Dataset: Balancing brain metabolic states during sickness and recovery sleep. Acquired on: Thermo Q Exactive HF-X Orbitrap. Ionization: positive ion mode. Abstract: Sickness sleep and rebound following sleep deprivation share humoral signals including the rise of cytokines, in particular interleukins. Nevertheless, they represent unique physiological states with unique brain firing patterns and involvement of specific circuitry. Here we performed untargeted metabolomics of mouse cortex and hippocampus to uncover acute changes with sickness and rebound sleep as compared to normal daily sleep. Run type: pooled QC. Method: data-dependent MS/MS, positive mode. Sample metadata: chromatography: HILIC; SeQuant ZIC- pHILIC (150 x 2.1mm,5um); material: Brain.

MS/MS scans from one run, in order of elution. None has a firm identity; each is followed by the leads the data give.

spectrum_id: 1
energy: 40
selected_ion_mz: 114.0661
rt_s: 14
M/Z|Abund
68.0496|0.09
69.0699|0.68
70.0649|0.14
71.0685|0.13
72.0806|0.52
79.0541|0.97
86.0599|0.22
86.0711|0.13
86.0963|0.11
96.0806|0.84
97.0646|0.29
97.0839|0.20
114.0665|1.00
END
Tentative composition C4H8N3O+. This spectrum alone may not be enough to confirm it. The spectrum may be mixed.

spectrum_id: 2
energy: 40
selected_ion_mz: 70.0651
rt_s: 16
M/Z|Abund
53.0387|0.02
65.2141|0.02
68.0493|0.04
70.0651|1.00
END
The ion is C4H8N+.

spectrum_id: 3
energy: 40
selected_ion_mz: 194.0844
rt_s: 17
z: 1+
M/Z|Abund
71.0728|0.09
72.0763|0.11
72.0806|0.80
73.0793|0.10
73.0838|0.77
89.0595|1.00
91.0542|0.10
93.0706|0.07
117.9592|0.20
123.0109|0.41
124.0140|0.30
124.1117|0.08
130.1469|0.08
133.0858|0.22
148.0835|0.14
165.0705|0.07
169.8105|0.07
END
Tentative composition C7H16NO3S+.
Peak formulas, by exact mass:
133.0858: C6H13O3+ (CH3NS lost)
123.0109: C3H7O3S+ (C4H9N lost)
93.0706: C7H9+
91.0542: C7H7+
89.0595: C4H9O2+
72.0806: C4H10N+

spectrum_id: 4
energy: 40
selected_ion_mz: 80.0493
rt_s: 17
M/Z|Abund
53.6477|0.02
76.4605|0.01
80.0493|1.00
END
The ion is C5H6N+. May be an in-source fragment.

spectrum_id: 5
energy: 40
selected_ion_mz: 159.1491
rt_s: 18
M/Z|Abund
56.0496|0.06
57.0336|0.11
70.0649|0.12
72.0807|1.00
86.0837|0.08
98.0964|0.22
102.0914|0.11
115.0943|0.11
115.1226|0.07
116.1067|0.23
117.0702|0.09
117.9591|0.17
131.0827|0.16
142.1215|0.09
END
C8H19N2O+; most likely C8H18N2O as [M+H]+. No structure assigned. The spectrum may be mixed.
Peak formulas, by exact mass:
116.1067: C6H14NO+ (C2H5N lost)
115.1226: C6H15N2+ (C2H4O lost)
102.0914: C5H12NO+ (C3H7N lost)
98.0964: C6H12N+ (C2H7NO lost)
72.0807: C4H10N+ (C4H9NO lost)
70.0649: C4H8N+ (C4H11NO lost)
57.0336: C3H5O+
56.0496: C3H6N+

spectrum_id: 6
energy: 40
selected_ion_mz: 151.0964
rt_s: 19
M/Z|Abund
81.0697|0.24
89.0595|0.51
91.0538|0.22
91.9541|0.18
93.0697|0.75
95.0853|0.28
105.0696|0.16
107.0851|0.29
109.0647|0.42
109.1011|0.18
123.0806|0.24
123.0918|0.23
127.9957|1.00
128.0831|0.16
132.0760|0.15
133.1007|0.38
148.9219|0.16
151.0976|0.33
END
C6H15O4+; most likely C6H14O4 as [M+H]+. No structure assigned. Some main peaks are unassigned, so the spectrum may be mixed. The spectrum may be mixed.

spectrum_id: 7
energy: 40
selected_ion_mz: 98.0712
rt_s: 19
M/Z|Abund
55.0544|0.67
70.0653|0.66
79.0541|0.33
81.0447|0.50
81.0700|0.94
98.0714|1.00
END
C4H8N3+; most likely C4H7N3 as [M+H]+. No structure assigned. The spectrum may be mixed.

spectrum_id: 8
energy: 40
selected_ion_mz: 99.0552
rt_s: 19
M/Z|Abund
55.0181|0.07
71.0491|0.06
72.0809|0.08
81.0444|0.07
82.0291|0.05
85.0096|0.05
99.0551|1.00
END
The ion is C4H7N2O+. The spectrum may be mixed.

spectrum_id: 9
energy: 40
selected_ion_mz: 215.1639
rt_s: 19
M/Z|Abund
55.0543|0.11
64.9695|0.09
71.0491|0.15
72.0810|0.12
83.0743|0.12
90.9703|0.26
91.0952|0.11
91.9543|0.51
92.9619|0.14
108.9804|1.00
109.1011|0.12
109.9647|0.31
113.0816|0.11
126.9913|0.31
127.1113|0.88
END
Tentative composition C12H23O3+. Some main peaks are unassigned, so the spectrum may be mixed. The spectrum may be mixed.

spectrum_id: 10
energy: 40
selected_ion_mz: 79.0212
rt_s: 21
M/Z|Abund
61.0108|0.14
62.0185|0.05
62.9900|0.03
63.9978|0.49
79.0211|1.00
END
[M+H]+ of C2H6OS; probably Dimethyl sulfoxide, C[S+](C)[O-] or a near isomer.
Peak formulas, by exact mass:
79.0211: C2H7OS+ (precursor)
62.9900: CH3OS+ (CH4 lost)
61.0108: C2H5S+ (H2O lost)
Ranked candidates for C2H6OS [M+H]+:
Dimethyl sulfoxide, C[S+](C)[O-]: 0.45
none of these: 0.55

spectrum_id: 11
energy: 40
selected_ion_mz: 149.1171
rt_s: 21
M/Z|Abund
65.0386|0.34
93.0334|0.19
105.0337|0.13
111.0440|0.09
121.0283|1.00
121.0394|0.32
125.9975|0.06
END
Tentative composition C7H17O3+. The spectrum may be mixed.

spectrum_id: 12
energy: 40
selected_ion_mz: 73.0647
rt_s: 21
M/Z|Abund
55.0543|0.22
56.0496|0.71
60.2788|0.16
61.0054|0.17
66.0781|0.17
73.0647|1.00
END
The ion is C4H9O+. May be an in-source fragment.

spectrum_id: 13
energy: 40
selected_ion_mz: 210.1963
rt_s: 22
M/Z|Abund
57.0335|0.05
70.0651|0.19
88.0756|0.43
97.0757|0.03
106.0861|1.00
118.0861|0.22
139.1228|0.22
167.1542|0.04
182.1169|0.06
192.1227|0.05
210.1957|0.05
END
The ion is C12H24N3+. This ion alone may not settle the call. Some main peaks are unassigned, so the spectrum may be mixed. The spectrum may be mixed.

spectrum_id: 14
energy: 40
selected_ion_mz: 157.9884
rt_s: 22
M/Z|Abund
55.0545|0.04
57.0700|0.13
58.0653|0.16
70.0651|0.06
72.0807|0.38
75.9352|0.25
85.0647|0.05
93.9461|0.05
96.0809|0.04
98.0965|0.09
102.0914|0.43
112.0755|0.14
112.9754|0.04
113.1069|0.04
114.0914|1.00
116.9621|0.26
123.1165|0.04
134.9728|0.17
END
Unknown. The spectrum may be mixed.

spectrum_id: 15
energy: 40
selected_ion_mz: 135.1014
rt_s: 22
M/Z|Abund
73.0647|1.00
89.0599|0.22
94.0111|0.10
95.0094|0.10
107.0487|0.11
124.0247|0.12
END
[M+H]+ of C6H14O3; a weak lead is 2-(2-Ethoxyethoxy)ethanol, CCOCCOCCO or something close to it.
Peak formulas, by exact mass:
89.0599: C4H9O2+ (C2H6O lost)
73.0647: C4H9O+ (C2H6O2 lost)
Ranked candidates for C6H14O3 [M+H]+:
2-(2-Ethoxyethoxy)ethanol, CCOCCOCCO: 0.47
none of these: 0.53

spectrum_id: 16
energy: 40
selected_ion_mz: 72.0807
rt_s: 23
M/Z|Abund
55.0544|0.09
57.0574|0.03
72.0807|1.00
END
The ion is C4H10N+.
Peak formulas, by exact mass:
72.0807: C4H10N+ (precursor)
55.0544: C4H7+ (NH3 lost)

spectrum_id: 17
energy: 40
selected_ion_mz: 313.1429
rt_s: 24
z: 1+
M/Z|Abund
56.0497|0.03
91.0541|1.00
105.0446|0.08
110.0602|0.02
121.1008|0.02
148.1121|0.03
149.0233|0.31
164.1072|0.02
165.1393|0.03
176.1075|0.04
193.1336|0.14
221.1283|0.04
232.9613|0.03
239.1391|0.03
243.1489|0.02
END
Fragments with one fitting formula: 105.0446 C6H5N2+, 91.0541 C7H7+.

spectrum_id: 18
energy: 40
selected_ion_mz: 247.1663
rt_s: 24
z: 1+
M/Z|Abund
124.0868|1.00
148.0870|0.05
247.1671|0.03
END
Tentative composition C12H19N6+.
Peak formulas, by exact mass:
247.1671: C12H19N6+ (precursor)
148.0870: C8H10N3+ (C4H9N3 lost)
124.0868: C6H10N3+

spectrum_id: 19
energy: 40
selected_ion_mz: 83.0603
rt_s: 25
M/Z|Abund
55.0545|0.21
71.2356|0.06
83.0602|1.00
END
The ion is C4H7N2+. This scan alone may not settle the call.

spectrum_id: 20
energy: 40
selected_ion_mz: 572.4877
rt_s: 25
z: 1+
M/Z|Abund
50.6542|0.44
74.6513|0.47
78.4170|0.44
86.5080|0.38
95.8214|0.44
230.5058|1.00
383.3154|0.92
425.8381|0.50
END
Tentative composition C33H66NO6+. This scan alone may not settle the call. Some main peaks are unassigned, so the spectrum may be mixed.

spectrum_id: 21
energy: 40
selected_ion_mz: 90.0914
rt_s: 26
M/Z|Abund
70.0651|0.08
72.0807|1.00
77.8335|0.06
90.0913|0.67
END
[M+H]+ of C4H11NO; a weak lead is Dimethylethanolamine, CN(C)CCO or something close to it.
Peak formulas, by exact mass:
90.0913: C4H12NO+ (precursor)
72.0807: C4H10N+ (H2O lost)
Ranked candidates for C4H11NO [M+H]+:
Dimethylethanolamine, CN(C)CCO: 0.45
none of these: 0.55

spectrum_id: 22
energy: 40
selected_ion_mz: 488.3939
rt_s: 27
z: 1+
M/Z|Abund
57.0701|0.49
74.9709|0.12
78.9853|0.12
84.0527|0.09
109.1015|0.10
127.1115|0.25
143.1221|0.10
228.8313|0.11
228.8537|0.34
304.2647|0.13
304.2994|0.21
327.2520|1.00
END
Tentative composition C27H54NO6+.
Peak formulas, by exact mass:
327.2520: C19H35O4+
127.1115: C8H15O+
109.1015: C8H13+
57.0701: C4H9+

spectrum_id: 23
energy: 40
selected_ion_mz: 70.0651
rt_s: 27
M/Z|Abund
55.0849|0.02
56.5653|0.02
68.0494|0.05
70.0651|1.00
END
The ion is C4H8N+. This scan alone may not settle the call.

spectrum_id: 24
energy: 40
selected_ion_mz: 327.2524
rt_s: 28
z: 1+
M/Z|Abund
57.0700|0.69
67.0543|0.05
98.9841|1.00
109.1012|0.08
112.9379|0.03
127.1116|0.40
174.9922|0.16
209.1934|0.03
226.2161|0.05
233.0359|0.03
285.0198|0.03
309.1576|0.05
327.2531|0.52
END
The ion is C19H35O4+. May be an in-source fragment.

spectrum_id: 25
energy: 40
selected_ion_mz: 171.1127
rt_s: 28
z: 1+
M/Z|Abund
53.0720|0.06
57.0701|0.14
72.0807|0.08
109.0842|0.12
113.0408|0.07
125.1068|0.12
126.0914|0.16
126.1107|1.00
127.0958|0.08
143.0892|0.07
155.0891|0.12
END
C8H15N2O2+; most likely C8H14N2O2 as [M+H]+. No structure assigned. Some main peaks are unassigned, so the spectrum may be mixed.
